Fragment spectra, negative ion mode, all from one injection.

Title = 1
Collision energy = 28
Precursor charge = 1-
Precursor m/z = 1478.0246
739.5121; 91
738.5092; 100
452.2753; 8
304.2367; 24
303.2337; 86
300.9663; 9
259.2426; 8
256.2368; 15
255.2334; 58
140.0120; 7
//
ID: Best ion formula, uncertain: C82H147N2O16P2-. Another ion of the same compound would help confirm this. Some main peaks are unassigned, so the spectrum may be mixed. Elutes at 514 s.

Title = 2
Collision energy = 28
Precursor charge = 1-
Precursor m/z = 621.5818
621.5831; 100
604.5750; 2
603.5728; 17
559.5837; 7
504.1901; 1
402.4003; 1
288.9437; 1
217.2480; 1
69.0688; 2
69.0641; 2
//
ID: Mass differences fit H2O to 603.5728. Ranked ion formulas (unconfirmed): C40H77O4-, score 0.90. The first would be C40H78O4 as [M-H]-. Assuming C40H77O4-: peaks explained: 603.5728 C40H75O3-, 559.5837 C39H75O-. Elutes at 517 s.

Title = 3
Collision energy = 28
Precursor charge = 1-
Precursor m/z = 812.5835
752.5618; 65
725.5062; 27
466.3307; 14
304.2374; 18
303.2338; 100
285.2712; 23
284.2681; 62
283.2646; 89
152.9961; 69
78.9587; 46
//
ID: Ion C45H83NO9P-, likely [M+HCOO]- of C44H82NO7P; structure open. Class: Glycerophospholipids. A better scan would help confirm this. (p = 0.89) The spectrum may be mixed. Elutes at 518 s.
Annotated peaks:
- 78.9587 O3P-
- 152.9961 C3H6O5P-
- 283.2646 C18H35O2-
- 303.2338 C20H31O2-
- 466.3307 C23H49NO6P-
- 752.5618 C43H79NO7P- loss of C2H4O2

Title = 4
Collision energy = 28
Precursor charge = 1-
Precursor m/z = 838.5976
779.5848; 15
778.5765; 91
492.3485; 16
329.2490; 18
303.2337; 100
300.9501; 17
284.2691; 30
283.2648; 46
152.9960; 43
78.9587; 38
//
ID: Ion C47H85NO9P-, likely [M+HCOO]- of C46H84NO7P; structure open. Class: Glycerophospholipids. A better scan would help confirm this. (p = 0.88). Elutes at 518 s.
Annotated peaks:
- 78.9587 O3P-
- 152.9960 C3H6O5P-
- 283.2648 C18H35O2-
- 303.2337 C20H31O2-
- 329.2490 C22H33O2-
- 492.3485 C25H51NO6P-
- 778.5765 C45H81NO7P- loss of C2H4O2
- 779.5848 C45H82NO7P-•

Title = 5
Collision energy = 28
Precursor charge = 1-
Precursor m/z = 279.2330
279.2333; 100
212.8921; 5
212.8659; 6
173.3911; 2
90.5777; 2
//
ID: Best ion formula, uncertain: C18H31O2-. A better scan would help confirm this. Elutes at 520 s.

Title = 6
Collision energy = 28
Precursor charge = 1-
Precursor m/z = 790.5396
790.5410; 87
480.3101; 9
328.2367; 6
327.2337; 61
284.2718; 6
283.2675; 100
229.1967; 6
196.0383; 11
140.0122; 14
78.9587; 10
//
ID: Ion formula C45H77NO8P-; adduct and structure open. Elutes at 521 s.

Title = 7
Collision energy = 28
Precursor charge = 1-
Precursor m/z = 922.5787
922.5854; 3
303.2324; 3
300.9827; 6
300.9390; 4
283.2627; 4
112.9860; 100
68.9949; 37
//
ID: Best ion formula, uncertain: C48H86NNaO12P-. Another ion of the same compound would help confirm this. (p = 0.58). Elutes at 522 s.
Annotated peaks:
- 112.9860 C2H2NaO4-
- 922.5854 C48H86NNaO12P- (precursor)

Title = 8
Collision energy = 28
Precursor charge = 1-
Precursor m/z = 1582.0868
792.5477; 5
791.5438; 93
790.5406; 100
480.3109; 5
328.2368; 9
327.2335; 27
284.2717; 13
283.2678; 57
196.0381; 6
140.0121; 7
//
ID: Ion formula C90H155N2O16P2-; adduct and structure open. Another ion of the same compound would help confirm this. Some main peaks are unassigned, so the spectrum may be mixed. Elutes at 523 s.

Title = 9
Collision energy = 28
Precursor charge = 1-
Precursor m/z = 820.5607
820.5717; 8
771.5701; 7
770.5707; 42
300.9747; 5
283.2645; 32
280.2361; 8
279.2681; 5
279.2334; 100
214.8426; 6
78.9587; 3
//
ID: Tentatively the lipid PC 36:2 (C44H84NO8P, [M+Cl]-). (p = 0.65). Elutes at 525 s.
Annotated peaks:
- 279.2334 C18H31O2-
- 283.2645 C18H35O2-
- 820.5717 C44H84ClNO8P- (precursor)

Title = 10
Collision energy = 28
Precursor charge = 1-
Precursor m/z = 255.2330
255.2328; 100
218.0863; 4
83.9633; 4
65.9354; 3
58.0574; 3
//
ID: Best ion formula, uncertain: C16H31O2-. May be an in-source fragment. Elutes at 525 s.

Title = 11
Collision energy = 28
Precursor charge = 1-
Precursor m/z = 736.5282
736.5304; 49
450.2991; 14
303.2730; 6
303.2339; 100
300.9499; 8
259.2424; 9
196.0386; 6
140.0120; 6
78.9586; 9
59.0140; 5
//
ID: Best ion formula, uncertain: C42H75NO7P-. Elutes at 527 s.
Annotated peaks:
- 59.0140 C2H3O2-
- 78.9586 O3P-
- 140.0120 C2H7NO4P-
- 196.0386 C5H11NO5P-
- 303.2339 C20H31O2-
- 450.2991 C22H45NO6P-
- 736.5304 C42H75NO7P- (precursor)

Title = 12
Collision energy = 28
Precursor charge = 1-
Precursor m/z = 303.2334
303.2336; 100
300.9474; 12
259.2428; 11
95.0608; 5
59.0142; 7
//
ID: Ion formula C20H31O2-; adduct and structure open. May be an in-source fragment. Elutes at 527 s.

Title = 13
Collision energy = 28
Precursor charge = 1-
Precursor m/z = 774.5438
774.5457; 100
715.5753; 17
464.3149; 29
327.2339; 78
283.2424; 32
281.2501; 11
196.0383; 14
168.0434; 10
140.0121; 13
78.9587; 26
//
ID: Tentatively the lipid PE O-40:7 (C45H78NO7P, [M-H]-). (p = 0.56). Elutes at 529 s.
Annotated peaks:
- 78.9587 O3P-
- 140.0121 C2H7NO4P-
- 168.0434 C4H11NO4P-
- 196.0383 C5H11NO5P-
- 281.2501 C18H33O2-
- 327.2339 C22H31O2-
- 464.3149 C23H47NO6P-
- 774.5457 C45H77NO7P- (precursor)

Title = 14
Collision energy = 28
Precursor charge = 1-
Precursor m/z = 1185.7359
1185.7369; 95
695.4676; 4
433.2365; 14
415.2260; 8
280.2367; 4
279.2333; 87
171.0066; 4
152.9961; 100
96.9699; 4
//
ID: Ion C63H111O16P2-, likely [M-H]- of C63H112O16P2; structure open. Class: Glycerophospholipids. (p = 0.74). Elutes at 530 s.
Chance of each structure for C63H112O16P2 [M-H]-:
- CCCCCC=CCC=CCCCCCCCC(=O)OCC(O)COP(=O)(O)OCC(O)COP(=O)(O)OCC(COC(=O)CCCCCCCC=CCC=CCCCCC)OC(=O)CCCCCCCC=CCC=CCCCCC 43%
- 1,2,2'-trilinoleoyl-,1'-monolysocardiolipin, CCCCCC=CCC=CCCCCCCCC(=O)OCC(COP(=O)(O)OCC(O)COP(=O)(O)OCC(CO)OC(=O)CCCCCCCC=CCC=CCCCCC)OC(=O)CCCCCCCC=CCC=CCCCCC 15%
- not listed 42%
Annotated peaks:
- 152.9961 C3H6O5P-
- 279.2333 C18H31O2-
- 415.2260 C21H36O6P-
- 433.2365 C21H38O7P-
- 695.4676 C39H68O8P-
- 1185.7369 C63H111O16P2- (precursor)

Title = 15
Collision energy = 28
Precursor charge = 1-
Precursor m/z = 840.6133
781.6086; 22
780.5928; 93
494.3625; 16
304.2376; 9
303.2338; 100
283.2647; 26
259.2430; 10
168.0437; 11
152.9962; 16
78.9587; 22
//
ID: Tentatively the lipid PC O-38:4 (C46H86NO7P, [M+HCOO]-). (p = 0.60). Elutes at 532 s.
Annotated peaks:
- 78.9587 O3P-
- 152.9962 C3H6O5P-
- 168.0437 C4H11NO4P-
- 259.2430 C19H31-
- 283.2647 C18H35O2-
- 303.2338 C20H31O2-
- 494.3625 C25H53NO6P-
- 780.5928 C45H83NO7P- loss of C2H4O2

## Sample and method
Organism or sample type: Mus musculus
MS platform: Thermo Q Exactive HF hybrid Orbitrap
Material: liver
Medium: standard chow diet
Dataset: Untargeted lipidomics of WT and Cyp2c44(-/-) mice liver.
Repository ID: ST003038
